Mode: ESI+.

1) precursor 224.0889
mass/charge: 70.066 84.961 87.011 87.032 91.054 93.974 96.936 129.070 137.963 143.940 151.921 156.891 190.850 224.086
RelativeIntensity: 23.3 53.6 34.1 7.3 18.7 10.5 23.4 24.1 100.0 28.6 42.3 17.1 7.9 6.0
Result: Low-mass fragments fit 70.066 C4H8N+. Formula: undetermined. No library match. Retention time: 4.9 min.

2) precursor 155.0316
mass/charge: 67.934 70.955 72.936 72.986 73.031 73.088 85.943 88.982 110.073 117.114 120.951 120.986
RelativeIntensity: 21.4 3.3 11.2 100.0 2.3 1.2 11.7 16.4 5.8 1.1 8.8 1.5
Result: Likely inorganic or metal-containing ion. Retention time: 4.7 min.

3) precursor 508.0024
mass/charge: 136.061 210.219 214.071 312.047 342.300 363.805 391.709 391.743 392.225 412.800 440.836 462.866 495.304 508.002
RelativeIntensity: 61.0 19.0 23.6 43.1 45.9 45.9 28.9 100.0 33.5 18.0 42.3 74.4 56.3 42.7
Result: Ion formula probably C10H17N5O13P3+. Much of the strong signal is not assigned to this ion. Retention time: 5.3 min.

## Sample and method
Organism or sample type: Homo sapiens
MS platform: 6540 Q-TOF LC/MS
Time: 16 h
Treatment: anti-CD3/CD28 antibodies
Material: MAIT cells (CD161+ TCR Va7.2+), intracellular extract
Study: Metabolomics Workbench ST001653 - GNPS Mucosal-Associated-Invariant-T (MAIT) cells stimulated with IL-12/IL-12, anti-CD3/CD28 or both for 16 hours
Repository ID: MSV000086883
